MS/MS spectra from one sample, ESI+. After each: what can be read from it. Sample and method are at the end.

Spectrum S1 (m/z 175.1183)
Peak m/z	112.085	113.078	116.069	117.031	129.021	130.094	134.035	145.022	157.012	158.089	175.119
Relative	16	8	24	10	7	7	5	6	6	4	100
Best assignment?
[M+H]+ of C6H14N4O2; best candidate, uncertain: Arginine, NC(N)=NCCCC(N)C(=O)O. RT = 0.5 min

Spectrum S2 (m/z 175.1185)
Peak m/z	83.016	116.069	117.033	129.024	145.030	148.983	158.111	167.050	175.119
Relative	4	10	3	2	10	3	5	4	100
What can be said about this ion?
Ion formula C6H15N4O2+; adduct and structure open. A better scan would help confirm this. RT = 0.5 min

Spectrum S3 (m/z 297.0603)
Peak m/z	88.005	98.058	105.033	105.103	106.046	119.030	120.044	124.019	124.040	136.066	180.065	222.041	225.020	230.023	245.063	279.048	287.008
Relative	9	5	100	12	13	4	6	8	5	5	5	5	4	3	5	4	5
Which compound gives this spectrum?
By mass alone: 105.103 C4H13N2O+. Formula candidates: C10H13F3N2O3P+ 0.17. RT = 0.4 min

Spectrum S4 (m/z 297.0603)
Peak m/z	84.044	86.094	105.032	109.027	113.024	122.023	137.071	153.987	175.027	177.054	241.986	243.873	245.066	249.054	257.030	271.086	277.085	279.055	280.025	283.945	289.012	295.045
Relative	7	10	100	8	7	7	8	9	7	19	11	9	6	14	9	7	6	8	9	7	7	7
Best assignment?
By mass alone: 113.024 C5H5O3+, 84.044 C4H6NO+. RT = 0.4 min

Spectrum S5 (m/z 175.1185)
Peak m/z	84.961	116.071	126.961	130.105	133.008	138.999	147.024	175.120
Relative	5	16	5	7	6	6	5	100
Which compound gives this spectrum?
[M+H]+ of C6H14N4O2; best candidate, uncertain: Arginine, NC(N)=NCCCC(N)C(=O)O. RT = 0.5 min

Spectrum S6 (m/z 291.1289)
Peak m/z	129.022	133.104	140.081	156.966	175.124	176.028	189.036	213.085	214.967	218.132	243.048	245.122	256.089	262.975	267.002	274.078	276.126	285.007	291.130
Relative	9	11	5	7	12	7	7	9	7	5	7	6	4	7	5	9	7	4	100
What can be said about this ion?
Tentative composition C10H19N4O6+. A better scan would help confirm this. RT = 0.4 min

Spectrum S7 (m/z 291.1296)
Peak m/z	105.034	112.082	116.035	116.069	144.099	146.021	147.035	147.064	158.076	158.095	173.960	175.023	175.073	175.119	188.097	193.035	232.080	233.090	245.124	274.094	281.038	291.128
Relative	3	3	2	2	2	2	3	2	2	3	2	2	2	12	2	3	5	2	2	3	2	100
assignment	C7H5O+ (loss of C3H14N4O5)	-	C4H6NO3+ (loss of C6H13N3O3)	-	-	-	-	C6H11O4+ (loss of C4H8N4O2)	-	-	-	C6H7O6+ (loss of C4H12N4)	-	C6H15N4O2+ (loss of C4H4O4)	-	C7H5N4O3+ (loss of C3H14O3)	C9H14NO6+ (loss of CH5N3)	-	C9H17N4O4+ (loss of CH2O2)	-	-	C10H19N4O6+ precursor
What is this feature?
Ion C10H19N4O6+, likely [M+H]+ of C10H18N4O6; structure open. A better scan would help confirm this. Estimated probability 0.74. RT = 0.3 min.
Ranked candidates for C10H18N4O6 [M+H]+: NC(N)=NCCCC(NC(CC(=O)O)C(=O)O)C(=O)O, p=0.14; Argininosuccinic acid, N=C(NCCCC(N)C(=O)O)NC(CC(=O)O)C(=O)O, p=0.06; N2-(3-Carboxy-2-hydroxy-1-oxopropyl)arginine, N=C(N)NCCCC(NC(=O)C(O)CC(=O)O)C(=O)O, p=0.04; N=C(N)NCCCC(NC(=O)CC(O)C(=O)O)C(=O)O, p=0.03; none of these, p=0.73

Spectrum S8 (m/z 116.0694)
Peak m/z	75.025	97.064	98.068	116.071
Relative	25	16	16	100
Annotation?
Tentative composition C5H10NO2+. A better scan would help confirm this. RT = 0.5 min

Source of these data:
Organism: Citrus sinensis
Acquired on: maXis 4G
Study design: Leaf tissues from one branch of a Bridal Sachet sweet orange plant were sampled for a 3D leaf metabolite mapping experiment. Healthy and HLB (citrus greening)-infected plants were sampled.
Material: leaf
Extract: ethanol (100%)
Title: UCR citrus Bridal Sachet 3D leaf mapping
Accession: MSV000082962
